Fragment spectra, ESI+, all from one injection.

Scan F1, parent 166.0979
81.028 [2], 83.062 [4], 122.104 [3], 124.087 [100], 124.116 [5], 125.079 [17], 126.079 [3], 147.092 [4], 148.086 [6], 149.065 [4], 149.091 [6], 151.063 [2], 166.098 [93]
Best ion formula, uncertain: C8H12N3O+. This scan alone may not settle the call. Confidence 0.66. tR 8.1 min.
Structure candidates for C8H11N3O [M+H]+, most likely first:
N-(4,6-dimethylpyrimidin-2-yl)acetamide, CC(=O)Nc1nc(C)cc(C)n1: 0.22
N-(2,4-diaminophenyl)acetamide, CC(=O)Nc1ccc(N)cc1N: 0.03
something else: 0.75
Peak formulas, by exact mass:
124.087: C6H10N3+ (loss of C2H2O)
148.086: C8H10N3+ (loss of H2O)
166.098: C8H12N3O+ precursor

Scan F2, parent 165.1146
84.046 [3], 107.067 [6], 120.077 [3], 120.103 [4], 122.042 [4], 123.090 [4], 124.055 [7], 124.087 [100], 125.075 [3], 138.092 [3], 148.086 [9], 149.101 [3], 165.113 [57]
Best ion formula, uncertain: C8H13N4+. This scan alone may not settle the call. Confidence 0.68. tR 8.5 min.
Peak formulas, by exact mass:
124.087: C6H10N3+ (loss of C2H3N)
148.086: C8H10N3+ (loss of NH3)
165.113: C8H13N4+ precursor

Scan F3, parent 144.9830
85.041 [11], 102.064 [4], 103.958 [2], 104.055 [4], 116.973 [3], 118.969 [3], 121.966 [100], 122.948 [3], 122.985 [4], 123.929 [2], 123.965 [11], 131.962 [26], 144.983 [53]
Likely inorganic or metal-containing ion. Confidence 0.80. tR 8.1 min.

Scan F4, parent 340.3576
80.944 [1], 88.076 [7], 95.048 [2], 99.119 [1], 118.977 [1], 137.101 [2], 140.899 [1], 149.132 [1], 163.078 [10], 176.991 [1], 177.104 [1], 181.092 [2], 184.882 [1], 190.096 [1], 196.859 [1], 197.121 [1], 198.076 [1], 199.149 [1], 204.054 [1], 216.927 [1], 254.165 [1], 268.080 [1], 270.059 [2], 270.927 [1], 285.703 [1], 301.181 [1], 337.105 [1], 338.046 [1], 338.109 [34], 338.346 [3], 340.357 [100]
Best ion formula, uncertain: C22H46NO+. This scan alone may not settle the call. tR 8.5 min.

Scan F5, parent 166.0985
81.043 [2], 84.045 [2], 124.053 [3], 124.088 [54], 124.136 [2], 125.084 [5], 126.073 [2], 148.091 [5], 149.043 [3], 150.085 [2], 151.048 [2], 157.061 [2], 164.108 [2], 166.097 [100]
Likely formula C8H11N3O ([M+H]+, ion C8H12N3O+). This scan alone may not settle the call. Confidence 0.79. tR 8.3 min.
Structure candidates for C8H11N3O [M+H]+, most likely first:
N-(2,5-dimethylpyrimidin-4-yl)acetamide, CC(=O)Nc1nc(C)ncc1C (in silico): 0.06
N-(2,6-dimethylpyrimidin-4-yl)acetamide, CC(=O)Nc1cc(C)nc(C)n1 (in silico): 0.04
N-(4,6-dimethylpyrimidin-2-yl)acetamide, CC(=O)Nc1nc(C)cc(C)n1: 0.04
something else: 0.86
Peak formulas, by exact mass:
84.045: C4H6NO+ (loss of C4H6N2)
124.088: C6H10N3+ (loss of C2H2O)
166.097: C8H12N3O+ precursor

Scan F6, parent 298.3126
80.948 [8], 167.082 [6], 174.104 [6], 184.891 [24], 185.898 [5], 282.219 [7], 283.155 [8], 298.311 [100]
Best ion formula, uncertain: C19H40NO+. This scan alone may not settle the call. tR 8.1 min.

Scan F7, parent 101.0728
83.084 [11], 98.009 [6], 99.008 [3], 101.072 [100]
Best ion formula, uncertain: C4H9N2O+. tR 8.2 min.

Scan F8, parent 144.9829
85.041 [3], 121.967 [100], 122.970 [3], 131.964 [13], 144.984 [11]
Best ion formula, uncertain: C5H2N2NaS+. The call may need more than this one scan. Some main peaks are unassigned, so the spectrum may be mixed. tR 8.4 min.

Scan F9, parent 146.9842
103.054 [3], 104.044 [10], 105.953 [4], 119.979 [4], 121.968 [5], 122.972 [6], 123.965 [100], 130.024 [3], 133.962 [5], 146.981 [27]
Likely inorganic or metal-containing ion. Confidence 0.80. tR 8.3 min.

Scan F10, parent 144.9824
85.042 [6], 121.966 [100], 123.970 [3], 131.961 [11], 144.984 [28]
Likely inorganic or metal-containing ion. Confidence 0.80. tR 8.2 min.

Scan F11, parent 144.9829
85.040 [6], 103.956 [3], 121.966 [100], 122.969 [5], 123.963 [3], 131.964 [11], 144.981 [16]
Likely inorganic or metal-containing ion. Confidence 0.80. tR 8.2 min.

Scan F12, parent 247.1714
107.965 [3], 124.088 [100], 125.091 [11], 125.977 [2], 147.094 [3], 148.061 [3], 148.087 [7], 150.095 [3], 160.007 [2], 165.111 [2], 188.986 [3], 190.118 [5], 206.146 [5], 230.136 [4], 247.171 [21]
Best ion formula, uncertain: C16H23O2+. This scan alone may not settle the call. Confidence 0.70. tR 8.4 min.

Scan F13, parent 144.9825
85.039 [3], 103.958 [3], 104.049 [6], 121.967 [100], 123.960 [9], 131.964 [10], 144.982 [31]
Likely inorganic or metal-containing ion. Confidence 0.80. tR 8.3 min.

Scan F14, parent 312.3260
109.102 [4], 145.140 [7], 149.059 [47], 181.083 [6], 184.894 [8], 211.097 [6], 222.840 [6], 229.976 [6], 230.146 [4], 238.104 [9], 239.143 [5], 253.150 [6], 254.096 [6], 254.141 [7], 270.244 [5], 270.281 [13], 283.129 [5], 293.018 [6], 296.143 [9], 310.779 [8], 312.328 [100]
Best ion formula, uncertain: C20H42NO+. This scan alone may not settle the call. tR 8.2 min.

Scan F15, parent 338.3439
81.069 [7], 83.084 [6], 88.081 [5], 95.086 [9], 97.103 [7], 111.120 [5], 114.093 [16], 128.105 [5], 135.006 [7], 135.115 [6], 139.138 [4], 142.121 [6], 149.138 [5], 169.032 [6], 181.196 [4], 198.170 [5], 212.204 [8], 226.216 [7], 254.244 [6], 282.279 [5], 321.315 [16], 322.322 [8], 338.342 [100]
A weak lead: FA 22:1 amide, C22H43NO, [M+H]+. tR 8.3 min.

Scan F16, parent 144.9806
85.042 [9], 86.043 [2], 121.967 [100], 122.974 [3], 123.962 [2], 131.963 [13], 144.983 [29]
Likely inorganic or metal-containing ion. Confidence 0.80. tR 8.2 min.

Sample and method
Source: Homo sapiens
Instrument: impact
Preparation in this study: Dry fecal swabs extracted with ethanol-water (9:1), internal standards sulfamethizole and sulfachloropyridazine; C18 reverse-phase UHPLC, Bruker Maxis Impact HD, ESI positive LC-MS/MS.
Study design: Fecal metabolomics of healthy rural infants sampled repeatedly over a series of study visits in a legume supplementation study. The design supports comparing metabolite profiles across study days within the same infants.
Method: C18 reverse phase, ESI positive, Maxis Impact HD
Material: feces
Clinical group: healthy
Time: day 6
Extract: ethanol-water (9:1)
Data set: Malawi Legume Study
